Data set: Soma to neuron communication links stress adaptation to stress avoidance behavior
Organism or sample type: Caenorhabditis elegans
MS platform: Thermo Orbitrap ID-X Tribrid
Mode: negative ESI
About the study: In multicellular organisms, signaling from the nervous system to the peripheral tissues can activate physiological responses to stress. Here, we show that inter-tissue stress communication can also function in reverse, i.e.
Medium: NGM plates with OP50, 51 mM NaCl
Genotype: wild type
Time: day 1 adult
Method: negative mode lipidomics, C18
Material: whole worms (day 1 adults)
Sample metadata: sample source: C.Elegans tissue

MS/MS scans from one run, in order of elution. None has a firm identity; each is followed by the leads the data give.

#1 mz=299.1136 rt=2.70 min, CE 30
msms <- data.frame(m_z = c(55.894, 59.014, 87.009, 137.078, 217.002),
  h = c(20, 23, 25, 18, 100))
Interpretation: Tentative composition C14H19O7-. This scan alone may not settle the call. The spectrum may be mixed.

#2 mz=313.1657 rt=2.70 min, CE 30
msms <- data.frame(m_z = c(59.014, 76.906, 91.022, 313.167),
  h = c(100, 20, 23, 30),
  assignment = c("C2H3O2-", NA, NA, "C16H25O6- (precursor)"))
Interpretation: Ion formula C16H25O6-; adduct and structure open. This scan alone may not settle the call. The spectrum may be mixed.

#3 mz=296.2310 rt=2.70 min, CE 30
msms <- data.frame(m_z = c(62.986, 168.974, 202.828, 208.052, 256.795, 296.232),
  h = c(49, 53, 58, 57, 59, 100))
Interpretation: Ion formula C18H31O3-; adduct and structure open. What was isolated is the M+1 isotope of that ion.

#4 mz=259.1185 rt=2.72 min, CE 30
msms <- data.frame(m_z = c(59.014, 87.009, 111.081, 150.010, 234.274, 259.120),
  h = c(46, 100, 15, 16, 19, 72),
  assignment = c("C2H3O2-", "C3H3O3-", "C7H11O-", NA, NA, "C12H19O6- (precursor)"))
Interpretation: Tentative composition C12H19O6-.
Possible structures for C12H20O6 [M-H]- (probability): 8-[(2S,4S)-2,4-dihydroxy-3-oxooxolan-2-yl]octanoic acid, O=C(O)CCCCCCCC1(O)OCC(O)C1=O (0.18); OC(=C1CCCCC1)C(O)C1OC(O)C(O)C1O (0.04); something else (0.78)

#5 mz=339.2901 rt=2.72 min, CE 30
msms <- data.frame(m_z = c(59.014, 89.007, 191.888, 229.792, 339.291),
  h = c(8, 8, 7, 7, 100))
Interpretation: Tentative composition C21H39O3-. This scan alone may not settle the call. The spectrum may be mixed.

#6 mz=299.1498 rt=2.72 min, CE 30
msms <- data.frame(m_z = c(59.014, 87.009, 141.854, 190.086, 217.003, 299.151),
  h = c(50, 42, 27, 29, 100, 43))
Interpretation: Tentative composition C15H23O6-. This ion alone may not settle the call. The spectrum may be mixed.

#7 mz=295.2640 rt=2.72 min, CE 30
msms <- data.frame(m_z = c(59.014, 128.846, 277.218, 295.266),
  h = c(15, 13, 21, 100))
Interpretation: Ion formula C19H35O2-; adduct and structure open. This scan alone may not settle the call. The spectrum may be mixed.

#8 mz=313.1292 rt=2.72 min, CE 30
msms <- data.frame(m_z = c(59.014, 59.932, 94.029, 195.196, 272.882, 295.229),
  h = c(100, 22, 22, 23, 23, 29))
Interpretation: Tentative composition C15H21O7-. This scan alone may not settle the call. The spectrum may be mixed.

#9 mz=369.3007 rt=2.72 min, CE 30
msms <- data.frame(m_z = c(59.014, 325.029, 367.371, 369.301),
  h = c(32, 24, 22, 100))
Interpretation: Ion formula C22H41O4-; adduct and structure open. The spectrum may be mixed.

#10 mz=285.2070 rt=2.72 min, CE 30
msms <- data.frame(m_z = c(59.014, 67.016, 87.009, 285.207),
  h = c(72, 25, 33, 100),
  assignment = c("C2H3O2-", NA, "C3H3O3-", "C16H29O4- (precursor)"))
Interpretation: Ion C16H29O4-, likely [M-H]- of C16H30O4; structure open. The spectrum may be mixed.

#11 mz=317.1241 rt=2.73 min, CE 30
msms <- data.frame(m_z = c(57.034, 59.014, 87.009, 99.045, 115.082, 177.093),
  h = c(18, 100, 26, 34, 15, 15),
  assignment = c("C3H5O-", "C2H3O2-", "C3H3O3-", "C5H7O2-", NA, "C11H13O2-"))
Interpretation: Tentative composition C14H21O8-. The spectrum may be mixed.

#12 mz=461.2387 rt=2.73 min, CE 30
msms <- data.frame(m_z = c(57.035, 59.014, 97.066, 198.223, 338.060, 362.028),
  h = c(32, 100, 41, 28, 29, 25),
  assignment = c("C3H5O-", "C2H3O2-", "C6H9O-", NA, NA, NA))
Interpretation: Tentative composition C22H37O10-. The spectrum may be mixed.

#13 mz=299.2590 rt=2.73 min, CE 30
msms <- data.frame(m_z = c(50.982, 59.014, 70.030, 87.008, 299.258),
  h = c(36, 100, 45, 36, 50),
  assignment = c(NA, "C2H3O2-", NA, "C3H3O3-", "C18H35O3- (precursor)"))
Interpretation: Tentative composition C18H35O3-. This ion alone may not settle the call.

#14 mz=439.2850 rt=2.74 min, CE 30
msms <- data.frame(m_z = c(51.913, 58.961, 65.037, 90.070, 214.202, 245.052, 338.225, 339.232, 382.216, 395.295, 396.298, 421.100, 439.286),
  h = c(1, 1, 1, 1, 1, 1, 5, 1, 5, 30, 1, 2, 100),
  assignment = c(NA, NA, NA, NA, NA, NA, "C23H30O2-•", NA, NA, "C27H39O2- (loss of CO2)", NA, NA, "C28H39O4- (precursor)"))
Interpretation: Ion C28H39O4-, likely [M-H]- of C28H40O4; structure open.

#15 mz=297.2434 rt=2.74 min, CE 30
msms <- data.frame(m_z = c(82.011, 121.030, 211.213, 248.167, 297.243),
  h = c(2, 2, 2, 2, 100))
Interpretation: Tentative composition C18H33O3-. This scan alone may not settle the call.

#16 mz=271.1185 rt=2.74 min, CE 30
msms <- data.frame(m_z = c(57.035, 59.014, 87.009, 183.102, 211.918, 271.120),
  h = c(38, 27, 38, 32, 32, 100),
  assignment = c("C3H5O-", "C2H3O2-", "C3H3O3-", "C10H15O3- (loss of C3H4O3)", NA, "C13H19O6- (precursor)"))
Interpretation: Ion formula C13H19O6-; adduct and structure open. This scan alone may not settle the call. The spectrum may be mixed.

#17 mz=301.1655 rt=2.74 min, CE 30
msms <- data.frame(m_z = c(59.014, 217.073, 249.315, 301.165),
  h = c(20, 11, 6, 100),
  assignment = c("C2H3O2-", NA, NA, "C15H25O6- (precursor)"))
Interpretation: Tentative composition C15H25O6-. The spectrum may be mixed.

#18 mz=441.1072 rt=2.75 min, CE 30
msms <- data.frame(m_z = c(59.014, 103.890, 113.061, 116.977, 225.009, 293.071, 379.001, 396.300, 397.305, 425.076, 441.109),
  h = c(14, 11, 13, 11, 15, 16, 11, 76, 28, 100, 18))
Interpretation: No formula scored well. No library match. The spectrum may be mixed.

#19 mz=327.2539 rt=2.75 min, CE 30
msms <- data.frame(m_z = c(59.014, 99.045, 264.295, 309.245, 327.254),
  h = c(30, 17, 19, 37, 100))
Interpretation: Ion formula C19H35O4-; adduct and structure open. This scan alone may not settle the call. The spectrum may be mixed.
